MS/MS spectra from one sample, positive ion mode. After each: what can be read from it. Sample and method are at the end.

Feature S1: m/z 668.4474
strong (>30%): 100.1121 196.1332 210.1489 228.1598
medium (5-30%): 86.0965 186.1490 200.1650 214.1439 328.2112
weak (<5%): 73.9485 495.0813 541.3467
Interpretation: [M+H]+ of C35H61N3O9; a weak lead is CCC(C)C1C(=O)OC(C(C)C)C(=O)N(C)C(CC(C)C)C(=O)OC(C(C)C)C(=O)N(C)C(C(C)C)C(=O)OC(C(C)C)C(=O)N1C or something close to it. Class: Peptidomimetics. (p = 0.53). tR 4.2 min.
Ranked candidates for C35H61N3O9 [M+H]+: Enniatin A1, CCC(C)C1C(=O)OC(C(C)C)C(=O)N(C)C(C(C)CC)C(=O)OC(C(C)C)C(=O)N(C)C(C(C)C)C(=O)OC(C(C)C)C(=O)N1C: 30% | CCC(C)C1C(=O)OC(C(C)C)C(=O)N(C)C(CC(C)C)C(=O)OC(C(C)C)C(=O)N(C)C(C(C)C)C(=O)OC(C(C)C)C(=O)N1C: 7% | Enniatin E, CCC(C)C1C(=O)OC(C(C)C)C(=O)N(C)C(C(C)C)C(=O)OC(C(C)C)C(=O)N(C)C(CC(C)C)C(=O)OC(C(C)C)C(=O)N1C: 4% | CCC(C)C1C(=O)OC(C(C)C)C(=O)N(C)C(C(C)C)C(=O)OC(C(C)C)C(=O)N(C)C(C(C)C)C(=O)OC(CC(C)C)C(=O)N1C: 3% | something else: 56%
Peak formulas, by exact mass: 541.3467 C28H49N2O8+ | 328.2112 C17H30NO5+ | 228.1598 C12H22NO3+ | 214.1439 C11H20NO3+ | 210.1489 C12H20NO2+ | 200.1650 C11H22NO2+ | 196.1332 C11H18NO2+ | 186.1490 C10H20NO2+ | 100.1121 C6H14N+ | 86.0965 C5H12N+

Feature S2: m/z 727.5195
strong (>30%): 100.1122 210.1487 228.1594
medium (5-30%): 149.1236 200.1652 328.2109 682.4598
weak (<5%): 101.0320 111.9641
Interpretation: Ion formula probably C38H71N4O9+. (p = 0.59). tR 1.9 min.
Peak formulas, by exact mass: 328.2109 C17H30NO5+ | 228.1594 C12H22NO3+ | 210.1487 C12H20NO2+ | 200.1652 C11H22NO2+ | 100.1122 C6H14N+

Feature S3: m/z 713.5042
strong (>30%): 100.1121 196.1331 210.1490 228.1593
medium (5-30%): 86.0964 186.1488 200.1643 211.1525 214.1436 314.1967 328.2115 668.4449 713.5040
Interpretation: Losses from the precursor: C2H7N to 668.4449. By mass alone: 100.1121 C6H14N+, 86.0964 C5H12N+. Ranked ion formulas (unconfirmed): C37H69N4O9+, score 0.12. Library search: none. tR 1.6 min.

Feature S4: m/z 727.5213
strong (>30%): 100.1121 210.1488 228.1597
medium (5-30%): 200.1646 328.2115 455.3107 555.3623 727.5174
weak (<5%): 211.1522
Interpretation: Ion formula probably C38H71N4O9+. (p = 0.59). tR 3.1 min.
Peak formulas, by exact mass: 727.5174 C38H71N4O9+ (precursor) | 555.3623 C29H51N2O8+ | 455.3107 C24H43N2O6+ | 328.2115 C17H30NO5+ | 228.1597 C12H22NO3+ | 210.1488 C12H20NO2+ | 200.1646 C11H22NO2+ | 100.1121 C6H14N+

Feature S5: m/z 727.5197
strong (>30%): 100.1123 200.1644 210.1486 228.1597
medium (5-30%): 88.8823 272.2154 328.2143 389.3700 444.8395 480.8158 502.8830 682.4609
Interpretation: Ion formula probably C38H71N4O9+. (p = 0.59). tR 4.1 min.
Peak formulas, by exact mass: 682.4609 C36H64N3O9+ (C2H7N lost) | 228.1597 C12H22NO3+ | 210.1486 C12H20NO2+ | 200.1644 C11H22NO2+ | 100.1123 C6H14N+

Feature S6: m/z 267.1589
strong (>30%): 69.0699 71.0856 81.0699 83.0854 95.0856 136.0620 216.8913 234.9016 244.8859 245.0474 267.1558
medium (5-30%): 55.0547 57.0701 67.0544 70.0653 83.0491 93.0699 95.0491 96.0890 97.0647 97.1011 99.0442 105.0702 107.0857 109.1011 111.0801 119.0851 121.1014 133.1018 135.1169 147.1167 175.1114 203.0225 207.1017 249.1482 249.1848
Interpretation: Losses from the precursor: H2O to 249.1482, C5H8O4 to 135.1169, C6H10O4 to 121.1014. By mass alone: 147.1167 C11H15+, 135.1169 C10H15+, 133.1018 C10H13+, 121.1014 C9H13+, 119.0851 C9H11+, 109.1011 C8H13+, 107.0857 C8H11+, 105.0702 C8H9+, 99.0442 C5H7O2+, 97.1011 C7H13+, 95.0856 C7H11+, 93.0699 C7H9+, 83.0854 C6H11+, 81.0699 C6H9+, 71.0856 C5H11+, 70.0653 C4H8N+, 69.0699 C5H9+, 67.0544 C5H7+, 57.0701 C4H9+, 55.0547 C4H7+. No formula scored well. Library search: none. tR 2.1 min.

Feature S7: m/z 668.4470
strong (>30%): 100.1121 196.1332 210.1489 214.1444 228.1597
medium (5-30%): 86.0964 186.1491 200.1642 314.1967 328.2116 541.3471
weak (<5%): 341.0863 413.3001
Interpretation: [M+H]+ of C35H61N3O9; a weak lead is CCC(C)C1C(=O)OC(C(C)C)C(=O)N(C)C(CC(C)C)C(=O)OC(C(C)C)C(=O)N(C)C(C(C)C)C(=O)OC(C(C)C)C(=O)N1C or something close to it. (p = 0.53). tR 1.0 min.
Ranked candidates for C35H61N3O9 [M+H]+: Enniatin A1, CCC(C)C1C(=O)OC(C(C)C)C(=O)N(C)C(C(C)CC)C(=O)OC(C(C)C)C(=O)N(C)C(C(C)C)C(=O)OC(C(C)C)C(=O)N1C: 30% | CCC(C)C1C(=O)OC(C(C)C)C(=O)N(C)C(CC(C)C)C(=O)OC(C(C)C)C(=O)N(C)C(C(C)C)C(=O)OC(C(C)C)C(=O)N1C: 7% | Enniatin E, CCC(C)C1C(=O)OC(C(C)C)C(=O)N(C)C(C(C)C)C(=O)OC(C(C)C)C(=O)N(C)C(CC(C)C)C(=O)OC(C(C)C)C(=O)N1C: 4% | CCC(C)C1C(=O)OC(C(C)C)C(=O)N(C)C(C(C)C)C(=O)OC(C(C)C)C(=O)N(C)C(C(C)C)C(=O)OC(CC(C)C)C(=O)N1C: 3% | something else: 56%
Peak formulas, by exact mass: 541.3471 C28H49N2O8+ | 413.3001 C22H41N2O5+ | 341.0863 C15H17O9+ | 328.2116 C17H30NO5+ | 314.1967 C16H28NO5+ | 228.1597 C12H22NO3+ | 214.1444 C11H20NO3+ | 210.1489 C12H20NO2+ | 200.1642 C11H22NO2+ | 196.1332 C11H18NO2+ | 186.1491 C10H20NO2+ | 100.1121 C6H14N+ | 86.0964 C5H12N+

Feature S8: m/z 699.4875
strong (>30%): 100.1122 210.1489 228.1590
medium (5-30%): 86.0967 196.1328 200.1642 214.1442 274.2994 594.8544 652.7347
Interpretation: [M+NH4]+ of C36H63N3O9; a weak lead is Enniatin A, CCC(C)C1C(=O)OC(C(C)C)C(=O)N(C)C(C(C)CC)C(=O)OC(C(C)C)C(=O)N(C)C(C(C)CC)C(=O)OC(C(C)C)C(=O)N1C or something close to it. Class: Peptidomimetics. (p = 0.53). tR 1.3 min.
Ranked candidates for C36H63N3O9 [M+NH4]+: Enniatin A, CCC(C)C1C(=O)OC(C(C)C)C(=O)N(C)C(C(C)CC)C(=O)OC(C(C)C)C(=O)N(C)C(C(C)CC)C(=O)OC(C(C)C)C(=O)N1C: 53% | Enniatin C, CC(C)CC1C(=O)OC(C(C)C)C(=O)N(C)C(CC(C)C)C(=O)OC(C(C)C)C(=O)N(C)C(CC(C)C)C(=O)OC(C(C)C)C(=O)N1C: 4% | something else: 43%
Peak formulas, by exact mass: 228.1590 C12H22NO3+ | 214.1442 C11H20NO3+ | 210.1489 C12H20NO2+ | 200.1642 C11H22NO2+ | 196.1328 C11H18NO2+ | 100.1122 C6H14N+ | 86.0967 C5H12N+

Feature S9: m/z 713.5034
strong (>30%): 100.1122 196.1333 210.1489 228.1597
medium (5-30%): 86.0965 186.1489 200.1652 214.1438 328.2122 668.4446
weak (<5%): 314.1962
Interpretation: Losses from the precursor: C2H7N to 668.4446. By mass alone: 100.1122 C6H14N+, 86.0965 C5H12N+. Ranked ion formulas (unconfirmed): C37H69N4O9+, score 0.10. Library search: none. tR 0.6 min.

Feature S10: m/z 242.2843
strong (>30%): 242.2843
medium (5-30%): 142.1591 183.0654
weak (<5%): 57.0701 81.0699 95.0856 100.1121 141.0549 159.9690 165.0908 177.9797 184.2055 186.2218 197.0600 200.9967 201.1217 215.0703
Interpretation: Ion formula C16H36N+; adduct and structure open. tR 4.8 min.

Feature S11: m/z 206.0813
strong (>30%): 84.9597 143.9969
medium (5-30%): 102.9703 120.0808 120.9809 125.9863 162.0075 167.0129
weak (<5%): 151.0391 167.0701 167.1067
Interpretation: Ion formula probably C11H12NO3+. The call may need more than this one scan. Much of the strong signal is not assigned to this ion. tR 4.8 min.

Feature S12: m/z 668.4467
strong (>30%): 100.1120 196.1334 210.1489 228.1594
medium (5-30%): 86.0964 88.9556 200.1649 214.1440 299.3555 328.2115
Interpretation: [M+H]+ of C35H61N3O9; a weak lead is CCC(C)C1C(=O)OC(C(C)C)C(=O)N(C)C(CC(C)C)C(=O)OC(C(C)C)C(=O)N(C)C(C(C)C)C(=O)OC(C(C)C)C(=O)N1C or something close to it. (p = 0.52). tR 1.8 min.
Ranked candidates for C35H61N3O9 [M+H]+: Enniatin A1, CCC(C)C1C(=O)OC(C(C)C)C(=O)N(C)C(C(C)CC)C(=O)OC(C(C)C)C(=O)N(C)C(C(C)C)C(=O)OC(C(C)C)C(=O)N1C: 30% | CCC(C)C1C(=O)OC(C(C)C)C(=O)N(C)C(CC(C)C)C(=O)OC(C(C)C)C(=O)N(C)C(C(C)C)C(=O)OC(C(C)C)C(=O)N1C: 7% | Enniatin E, CCC(C)C1C(=O)OC(C(C)C)C(=O)N(C)C(C(C)C)C(=O)OC(C(C)C)C(=O)N(C)C(CC(C)C)C(=O)OC(C(C)C)C(=O)N1C: 4% | CCC(C)C1C(=O)OC(C(C)C)C(=O)N(C)C(C(C)C)C(=O)OC(C(C)C)C(=O)N(C)C(C(C)C)C(=O)OC(CC(C)C)C(=O)N1C: 3% | something else: 56%
Peak formulas, by exact mass: 328.2115 C17H30NO5+ | 228.1594 C12H22NO3+ | 214.1440 C11H20NO3+ | 210.1489 C12H20NO2+ | 200.1649 C11H22NO2+ | 196.1334 C11H18NO2+ | 100.1120 C6H14N+ | 86.0964 C5H12N+

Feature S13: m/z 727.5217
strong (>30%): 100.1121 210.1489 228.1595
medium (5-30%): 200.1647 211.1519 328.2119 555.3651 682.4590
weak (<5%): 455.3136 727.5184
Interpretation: Ion formula probably C38H71N4O9+. (p = 0.59). tR 0.9 min.
Peak formulas, by exact mass: 727.5184 C38H71N4O9+ (precursor) | 555.3651 C29H51N2O8+ | 455.3136 C24H43N2O6+ | 328.2119 C17H30NO5+ | 228.1595 C12H22NO3+ | 210.1489 C12H20NO2+ | 200.1647 C11H22NO2+ | 100.1121 C6H14N+

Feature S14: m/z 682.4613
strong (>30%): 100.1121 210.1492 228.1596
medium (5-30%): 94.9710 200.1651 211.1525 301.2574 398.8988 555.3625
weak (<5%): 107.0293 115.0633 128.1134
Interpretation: Likely Enniatin A, CCC(C)C1C(=O)OC(C(C)C)C(=O)N(C)C(C(C)CC)C(=O)OC(C(C)C)C(=O)N(C)C(C(C)CC)C(=O)OC(C(C)C)C(=O)N1C or a close isomer (C36H63N3O9, [M+H]+). Class: Peptidomimetics. (p = 0.74). tR 4.8 min.
Ranked candidates for C36H63N3O9 [M+H]+: Enniatin A, CCC(C)C1C(=O)OC(C(C)C)C(=O)N(C)C(C(C)CC)C(=O)OC(C(C)C)C(=O)N(C)C(C(C)CC)C(=O)OC(C(C)C)C(=O)N1C: 74% | something else: 26%
Peak formulas, by exact mass: 555.3625 C29H51N2O8+ | 228.1596 C12H22NO3+ | 210.1492 C12H20NO2+ | 200.1651 C11H22NO2+ | 100.1121 C6H14N+

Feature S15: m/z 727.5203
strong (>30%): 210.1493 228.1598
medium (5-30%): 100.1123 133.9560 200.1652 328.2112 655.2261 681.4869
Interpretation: Ion formula probably C38H71N4O9+. (p = 0.59). tR 2.5 min.
Peak formulas, by exact mass: 328.2112 C17H30NO5+ | 228.1598 C12H22NO3+ | 210.1493 C12H20NO2+ | 200.1652 C11H22NO2+ | 100.1123 C6H14N+

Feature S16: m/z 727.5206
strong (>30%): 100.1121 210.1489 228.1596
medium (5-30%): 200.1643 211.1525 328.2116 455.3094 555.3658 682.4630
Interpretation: Ion formula probably C38H71N4O9+. (p = 0.59). tR 0.3 min.
Peak formulas, by exact mass: 682.4630 C36H64N3O9+ (C2H7N lost) | 555.3658 C29H51N2O8+ | 328.2116 C17H30NO5+ | 228.1596 C12H22NO3+ | 210.1489 C12H20NO2+ | 200.1643 C11H22NO2+ | 100.1121 C6H14N+

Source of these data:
MS platform: Q Exactive
Study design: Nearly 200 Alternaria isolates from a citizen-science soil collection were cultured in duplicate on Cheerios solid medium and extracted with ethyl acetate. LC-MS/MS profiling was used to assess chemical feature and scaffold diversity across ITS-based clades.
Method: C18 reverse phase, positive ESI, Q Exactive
Run type: pooled QC
Study: Chemical and Genetic Fungal Diversity
Accession: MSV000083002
